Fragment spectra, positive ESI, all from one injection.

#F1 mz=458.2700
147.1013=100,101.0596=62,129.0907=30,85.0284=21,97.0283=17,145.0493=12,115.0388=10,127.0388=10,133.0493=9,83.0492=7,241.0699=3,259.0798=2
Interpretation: Fragments with one fitting formula: 147.1013 C7H15O3+, 129.0907 C7H13O2+, 127.0388 C6H7O3+, 115.0388 C5H7O3+, 101.0596 C5H9O2+, 97.0283 C5H5O2+, 85.0284 C4H5O2+, 83.0492 C5H7O+. Elutes at 120 s.

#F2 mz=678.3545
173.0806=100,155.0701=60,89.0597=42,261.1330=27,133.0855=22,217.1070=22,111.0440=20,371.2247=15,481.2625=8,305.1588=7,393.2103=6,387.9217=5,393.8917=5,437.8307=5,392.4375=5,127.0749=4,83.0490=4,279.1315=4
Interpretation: Fragments with one fitting formula: 155.0701 C8H11O3+, 111.0440 C6H7O2+, 89.0597 C4H9O2+. Possible markers: 89.0597 (polyethylene glycol unit). Tentative formulas, best first: C28H56NO17+ (score 0.40, explains 88%). Elutes at 145 s.

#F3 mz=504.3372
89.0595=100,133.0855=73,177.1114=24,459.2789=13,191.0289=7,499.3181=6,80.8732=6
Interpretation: [M+NH4]+ of C22H46O11; best candidate, uncertain: CCOCCOCCOCCOCCOCCOCCOCCOCCOCCOCCO. Confidence 0.63. Elutes at 133 s.
Peak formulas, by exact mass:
  459.2789 C20H43O11+ (C2H7N lost)
  177.1114 C8H17O4+
  133.0855 C6H13O3+
  89.0595 C4H9O2+
Candidates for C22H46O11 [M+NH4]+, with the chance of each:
  CCOCCOCCOCCOCCOCCOCCOCCOCCOCCOCCO (0.63)
  OCCOCCOCCOCCOCCCCOCCOCCOCCOCCOCCO (0.03)
  other (0.34)

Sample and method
Organism: Cucumis melo
MS platform: Q Exactive
Preparation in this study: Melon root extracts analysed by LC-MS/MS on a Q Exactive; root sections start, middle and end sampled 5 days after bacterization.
Time: 5 days
Material: root, start section
Genotype: FZB42 fen mutant
Treatment: Bacillus velezensis FZB42
Project: bacterized roots
